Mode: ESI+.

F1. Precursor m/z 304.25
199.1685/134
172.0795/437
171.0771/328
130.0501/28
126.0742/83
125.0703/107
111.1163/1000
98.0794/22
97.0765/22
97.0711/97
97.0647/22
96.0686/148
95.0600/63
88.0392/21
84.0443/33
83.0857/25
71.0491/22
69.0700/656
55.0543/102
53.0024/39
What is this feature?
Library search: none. No formula scored well. Fragments with one fitting formula: 111.1163 C8H15+, 95.0600 C5H7N2+, 69.0700 C5H9+, 55.0543 C4H7+. Elutes at 11.5 min.

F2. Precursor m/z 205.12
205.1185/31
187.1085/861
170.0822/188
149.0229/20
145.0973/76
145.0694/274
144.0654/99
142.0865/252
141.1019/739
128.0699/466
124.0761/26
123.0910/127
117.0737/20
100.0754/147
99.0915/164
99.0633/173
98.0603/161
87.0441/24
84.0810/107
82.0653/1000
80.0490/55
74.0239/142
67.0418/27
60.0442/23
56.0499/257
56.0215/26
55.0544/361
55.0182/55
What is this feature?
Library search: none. No formula scored well. Fragments with one fitting formula: 145.0973 C6H13N2O2+, 144.0654 C6H10NO3+, 142.0865 C7H12NO2+, 141.1019 C7H13N2O+, 99.0915 C5H11N2+, 98.0603 C5H8NO+, 84.0810 C5H10N+, 82.0653 C5H8N+, 74.0239 C2H4NO2+, 56.0499 C3H6N+, 55.0544 C4H7+, 55.0182 C3H3O+. Elutes at 11.5 min.

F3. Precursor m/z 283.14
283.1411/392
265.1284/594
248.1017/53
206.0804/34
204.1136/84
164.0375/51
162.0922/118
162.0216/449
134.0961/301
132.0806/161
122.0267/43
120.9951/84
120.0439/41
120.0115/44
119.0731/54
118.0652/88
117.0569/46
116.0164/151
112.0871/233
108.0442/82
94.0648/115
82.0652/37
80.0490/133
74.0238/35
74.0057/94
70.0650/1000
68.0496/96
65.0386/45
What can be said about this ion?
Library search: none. No formula scored well. Fragments with one fitting formula: 134.0961 C9H12N+, 132.0806 C9H10N+, 118.0652 C8H8N+, 112.0871 C5H10N3+, 108.0442 C6H6NO+, 94.0648 C6H8N+, 80.0490 C5H6N+, 70.0650 C4H8N+, 68.0496 C4H6N+. Possible markers: 70.0650 (proline immonium). Elutes at 11.5 min.

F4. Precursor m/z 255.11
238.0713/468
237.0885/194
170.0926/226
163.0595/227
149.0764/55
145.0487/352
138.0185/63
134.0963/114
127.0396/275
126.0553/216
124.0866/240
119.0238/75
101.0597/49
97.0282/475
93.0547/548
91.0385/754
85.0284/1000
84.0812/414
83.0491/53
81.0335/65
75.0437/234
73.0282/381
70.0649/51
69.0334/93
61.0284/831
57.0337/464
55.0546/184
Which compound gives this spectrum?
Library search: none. No formula scored well. Fragments with one fitting formula: 170.0926 C7H12N3O2+, 134.0963 C9H12N+, 126.0553 C6H8NO2+, 124.0866 C6H10N3+, 97.0282 C5H5O2+, 93.0547 C3H9O3+, 91.0385 C3H7O3+, 85.0284 C4H5O2+, 84.0812 C5H10N+, 83.0491 C5H7O+, 81.0335 C5H5O+, 75.0437 C3H7O2+, 73.0282 C3H5O2+, 70.0649 C4H8N+, 69.0334 C4H5O+, 61.0284 C2H5O2+, 57.0337 C3H5O+, 55.0546 C4H7+. Possible markers: 84.0812 (lysine or pipecolate immonium). Elutes at 11.5 min.

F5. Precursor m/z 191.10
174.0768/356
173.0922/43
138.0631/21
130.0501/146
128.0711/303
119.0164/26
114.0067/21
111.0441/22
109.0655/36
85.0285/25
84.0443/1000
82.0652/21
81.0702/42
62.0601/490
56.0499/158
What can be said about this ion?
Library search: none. No formula scored well. Fragments with one fitting formula: 62.0601 C2H8NO+. Elutes at 11.5 min.

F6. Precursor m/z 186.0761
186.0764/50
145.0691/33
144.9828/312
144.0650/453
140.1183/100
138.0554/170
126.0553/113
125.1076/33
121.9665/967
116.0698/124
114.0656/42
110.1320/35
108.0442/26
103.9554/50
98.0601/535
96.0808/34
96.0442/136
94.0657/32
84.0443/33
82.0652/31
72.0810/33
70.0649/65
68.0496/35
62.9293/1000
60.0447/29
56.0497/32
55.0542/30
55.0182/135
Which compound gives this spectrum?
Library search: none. No formula scored well. Fragments with one fitting formula: 144.0650 C6H10NO3+, 138.0554 C7H8NO2+, 126.0553 C6H8NO2+, 98.0601 C5H8NO+, 96.0442 C5H6NO+, 70.0649 C4H8N+, 55.0182 C3H3O+. Elutes at 11.5 min.

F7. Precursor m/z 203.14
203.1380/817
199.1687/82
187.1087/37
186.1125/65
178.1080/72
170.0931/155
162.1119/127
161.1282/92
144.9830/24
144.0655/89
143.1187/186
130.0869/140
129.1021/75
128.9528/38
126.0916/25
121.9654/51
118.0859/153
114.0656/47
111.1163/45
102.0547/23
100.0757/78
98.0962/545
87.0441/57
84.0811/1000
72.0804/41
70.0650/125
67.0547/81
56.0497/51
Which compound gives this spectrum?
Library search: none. No formula scored well. Fragments with one fitting formula: 161.1282 C7H17N2O2+, 144.0655 C6H10NO3+, 129.1021 C6H13N2O+, 118.0859 C5H12NO2+, 100.0757 C5H10NO+, 98.0962 C6H12N+, 87.0441 C4H7O2+, 84.0811 C5H10N+, 70.0650 C4H8N+, 67.0547 C5H7+, 56.0497 C3H6N+. Possible markers: 84.0811 (lysine or pipecolate immonium). Elutes at 11.5 min.

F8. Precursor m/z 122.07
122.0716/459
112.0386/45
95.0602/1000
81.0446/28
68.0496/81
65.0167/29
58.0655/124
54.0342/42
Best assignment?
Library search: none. No formula scored well. Fragments with one fitting formula: 95.0602 C5H7N2+, 68.0496 C4H6N+, 58.0655 C3H8N+. Elutes at 11.5 min.

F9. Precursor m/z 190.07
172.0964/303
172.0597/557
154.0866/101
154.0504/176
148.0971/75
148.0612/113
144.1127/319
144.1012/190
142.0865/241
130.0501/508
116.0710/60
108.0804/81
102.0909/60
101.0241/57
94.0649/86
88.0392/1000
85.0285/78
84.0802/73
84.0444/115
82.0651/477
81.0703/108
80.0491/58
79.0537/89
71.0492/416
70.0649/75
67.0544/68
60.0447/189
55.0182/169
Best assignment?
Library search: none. No formula scored well. Fragments with one fitting formula: 142.0865 C7H12NO2+, 130.0501 C5H8NO3+, 116.0710 C5H10NO2+, 88.0392 C3H6NO2+, 85.0285 C4H5O2+, 84.0802 C5H10N+, 84.0444 C4H6NO+, 82.0651 C5H8N+, 80.0491 C5H6N+, 79.0537 C6H7+, 71.0492 C4H7O+, 70.0649 C4H8N+, 60.0447 C2H6NO+, 55.0182 C3H3O+. Elutes at 11.5 min.

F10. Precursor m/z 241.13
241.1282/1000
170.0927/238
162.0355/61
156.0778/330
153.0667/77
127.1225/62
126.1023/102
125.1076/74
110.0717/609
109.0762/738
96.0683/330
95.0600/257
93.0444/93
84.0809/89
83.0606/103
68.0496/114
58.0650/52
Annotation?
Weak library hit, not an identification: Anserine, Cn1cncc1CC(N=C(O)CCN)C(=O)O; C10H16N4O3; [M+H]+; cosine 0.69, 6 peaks. No formula scored well. Fragments with one fitting formula: 170.0927 C7H12N3O2+, 127.1225 C7H15N2+, 126.1023 C6H12N3+, 125.1076 C7H13N2+, 110.0717 C5H8N3+, 109.0762 C6H9N2+, 95.0600 C5H7N2+, 93.0444 C5H5N2+, 84.0809 C5H10N+, 83.0606 C4H7N2+, 68.0496 C4H6N+, 58.0650 C3H8N+. Possible markers: 110.0717 (histidine immonium). Elutes at 11.5 min.

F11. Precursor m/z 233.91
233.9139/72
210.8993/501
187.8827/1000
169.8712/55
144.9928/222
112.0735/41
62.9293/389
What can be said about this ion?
Reads as inorganic or metal-containing ion. Elutes at 11.6 min.

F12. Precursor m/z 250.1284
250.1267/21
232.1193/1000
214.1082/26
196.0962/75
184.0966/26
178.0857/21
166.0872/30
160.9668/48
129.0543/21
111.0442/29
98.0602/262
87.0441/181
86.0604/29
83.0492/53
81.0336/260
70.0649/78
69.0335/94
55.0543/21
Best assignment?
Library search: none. No formula scored well. Fragments with one fitting formula: 98.0602 C5H8NO+, 87.0441 C4H7O2+, 83.0492 C5H7O+, 70.0649 C4H8N+, 69.0335 C4H5O+. Elutes at 11.6 min.

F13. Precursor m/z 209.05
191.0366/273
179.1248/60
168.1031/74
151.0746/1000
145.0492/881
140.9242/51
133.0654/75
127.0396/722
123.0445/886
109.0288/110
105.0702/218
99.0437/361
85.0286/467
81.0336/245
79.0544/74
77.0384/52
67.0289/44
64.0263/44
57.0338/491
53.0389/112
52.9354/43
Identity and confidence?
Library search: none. No formula scored well. Fragments with one fitting formula: 85.0286 C4H5O2+, 57.0338 C3H5O+, 53.0389 C4H5+. Elutes at 11.6 min.

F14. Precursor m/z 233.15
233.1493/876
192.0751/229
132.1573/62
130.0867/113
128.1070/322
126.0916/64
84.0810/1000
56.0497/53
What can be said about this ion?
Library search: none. No formula scored well. Fragments with one fitting formula: 130.0867 C6H12NO2+, 128.1070 C7H14NO+, 126.0916 C7H12NO+, 84.0810 C5H10N+, 56.0497 C3H6N+. Possible markers: 84.0810 (lysine or pipecolate immonium). Elutes at 11.6 min.

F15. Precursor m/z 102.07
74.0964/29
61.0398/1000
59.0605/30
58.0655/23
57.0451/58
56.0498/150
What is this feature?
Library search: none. No formula scored well. Elutes at 11.6 min.

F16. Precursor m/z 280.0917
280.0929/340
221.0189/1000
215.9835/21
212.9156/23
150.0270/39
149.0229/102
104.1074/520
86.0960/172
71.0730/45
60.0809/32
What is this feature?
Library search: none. No formula scored well. Fragments with one fitting formula: 86.0960 C5H12N+. Possible markers: 86.0960 (leucine or isoleucine immonium). Elutes at 11.6 min.

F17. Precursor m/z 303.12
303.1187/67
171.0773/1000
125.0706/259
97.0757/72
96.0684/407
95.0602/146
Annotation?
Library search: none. No formula scored well. Fragments with one fitting formula: 125.0706 C6H9N2O+, 97.0757 C5H9N2+, 95.0602 C5H7N2+. Elutes at 11.6 min.

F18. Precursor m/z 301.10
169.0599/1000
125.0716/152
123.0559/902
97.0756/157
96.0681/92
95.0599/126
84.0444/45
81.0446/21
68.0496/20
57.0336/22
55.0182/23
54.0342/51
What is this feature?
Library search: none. No formula scored well. Fragments with one fitting formula: 125.0716 C6H9N2O+, 123.0559 C6H7N2O+, 97.0756 C5H9N2+, 95.0599 C5H7N2+, 54.0342 C3H4N+. Elutes at 11.6 min.

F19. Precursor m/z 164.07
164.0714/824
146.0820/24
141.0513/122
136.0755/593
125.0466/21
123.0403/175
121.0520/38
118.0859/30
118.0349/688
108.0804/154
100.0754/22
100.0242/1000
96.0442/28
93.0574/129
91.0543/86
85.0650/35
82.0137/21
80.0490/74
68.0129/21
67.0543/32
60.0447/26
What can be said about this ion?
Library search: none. No formula scored well. Fragments with one fitting formula: 136.0755 C8H10NO+, 108.0804 C7H10N+, 91.0543 C7H7+, 80.0490 C5H6N+. Possible markers: 136.0755 (tyrosine immonium). Elutes at 11.6 min.

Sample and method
Species: Homo sapiens
Mass spectrometer: Q Exactive
Preparation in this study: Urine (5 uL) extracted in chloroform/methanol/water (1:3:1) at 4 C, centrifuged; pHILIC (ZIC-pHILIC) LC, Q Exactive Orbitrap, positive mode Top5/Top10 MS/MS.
Run details: smoking: ExSmoker; method: pHILIC, Q Exactive, positive mode MS/MS; extract: chloroform/methanol/water (1:3:1); material: urine; clinical group: resistant hypertension patients
Dataset: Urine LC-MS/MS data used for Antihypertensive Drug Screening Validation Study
